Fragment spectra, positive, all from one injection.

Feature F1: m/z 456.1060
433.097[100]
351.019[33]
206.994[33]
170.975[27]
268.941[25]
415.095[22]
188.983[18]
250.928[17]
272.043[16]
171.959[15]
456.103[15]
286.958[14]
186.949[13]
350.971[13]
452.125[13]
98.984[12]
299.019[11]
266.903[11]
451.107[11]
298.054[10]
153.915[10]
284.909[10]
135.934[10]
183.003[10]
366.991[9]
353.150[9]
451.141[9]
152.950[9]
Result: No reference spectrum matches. No confident formula. RT 0.9 min.

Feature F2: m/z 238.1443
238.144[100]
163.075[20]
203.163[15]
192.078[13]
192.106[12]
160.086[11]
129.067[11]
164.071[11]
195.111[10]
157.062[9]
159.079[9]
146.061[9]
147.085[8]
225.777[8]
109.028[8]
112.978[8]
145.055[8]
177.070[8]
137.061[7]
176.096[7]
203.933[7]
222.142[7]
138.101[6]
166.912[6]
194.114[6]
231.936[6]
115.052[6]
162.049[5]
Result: Best ion formula, uncertain: C13H20NO3+. RT 1.2 min.

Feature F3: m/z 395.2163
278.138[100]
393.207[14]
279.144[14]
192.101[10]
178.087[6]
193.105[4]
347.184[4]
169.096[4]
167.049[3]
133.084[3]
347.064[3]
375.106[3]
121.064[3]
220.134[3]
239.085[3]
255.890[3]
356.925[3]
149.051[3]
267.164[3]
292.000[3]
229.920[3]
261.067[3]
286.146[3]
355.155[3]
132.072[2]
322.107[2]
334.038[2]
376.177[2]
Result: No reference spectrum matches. No confident formula. RT 2.5 min.

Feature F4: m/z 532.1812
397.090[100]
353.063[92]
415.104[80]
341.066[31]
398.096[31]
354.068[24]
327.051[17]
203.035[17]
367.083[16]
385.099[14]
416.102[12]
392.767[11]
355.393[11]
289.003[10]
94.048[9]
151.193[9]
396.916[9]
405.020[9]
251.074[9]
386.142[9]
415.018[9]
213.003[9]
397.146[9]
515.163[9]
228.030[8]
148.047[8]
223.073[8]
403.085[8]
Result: Best ion formula, uncertain: C26H30NO11+. Confidence 0.59. RT 2.9 min.
Peak formulas, by exact mass: 415.104 C21H19O9+ (loss of C5H11NO2); 397.090 C21H17O8+ (loss of C5H13NO3); 386.142 C17H24NO9+ (loss of C9H6O2); 367.083 C20H15O7+ (loss of C6H15NO4); 353.063 C19H13O7+ (loss of C7H17NO4); 341.066 C18H13O7+ (loss of C8H17NO4); 327.051 C17H11O7+; 213.003 C8H5O7+; 203.035 C11H7O4+

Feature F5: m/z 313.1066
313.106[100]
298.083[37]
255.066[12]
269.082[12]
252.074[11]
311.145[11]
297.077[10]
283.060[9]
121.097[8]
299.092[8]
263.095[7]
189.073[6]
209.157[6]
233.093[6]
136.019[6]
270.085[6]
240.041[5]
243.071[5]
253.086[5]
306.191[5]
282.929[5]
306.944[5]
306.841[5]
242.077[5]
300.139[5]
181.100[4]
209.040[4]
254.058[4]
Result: Likely formula C18H16O5 ([M+H]+, ion C18H17O5+). RT 4.6 min.

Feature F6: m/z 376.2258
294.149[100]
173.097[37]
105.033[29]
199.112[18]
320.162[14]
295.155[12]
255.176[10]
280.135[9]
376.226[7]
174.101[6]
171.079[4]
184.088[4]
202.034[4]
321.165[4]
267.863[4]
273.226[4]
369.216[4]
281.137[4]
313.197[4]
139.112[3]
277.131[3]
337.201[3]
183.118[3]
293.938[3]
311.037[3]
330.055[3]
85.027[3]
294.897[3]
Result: Best ion formula, uncertain: C25H30NO2+. This scan alone may not settle the call. Confidence 0.86. RT 5.1 min.
Peak formulas, by exact mass: 376.226 C25H30NO2+ precursor; 320.162 C21H22NO2+ (loss of C4H8); 294.149 C19H20NO2+ (loss of C6H10); 280.135 C18H18NO2+ (loss of C7H12); 255.176 C18H23O+ (loss of C7H7NO); 199.112 C14H15O+ (loss of C11H15NO); 173.097 C12H13O+; 105.033 C7H5O+

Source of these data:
Sample origin: Homo sapiens
Mass spectrometer: impact
Time: day 24
Material: feces
Clinical group: healthy
Method: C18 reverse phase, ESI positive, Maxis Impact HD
Extract: ethanol-water (9:1)
Dataset: Malawi Legume Study
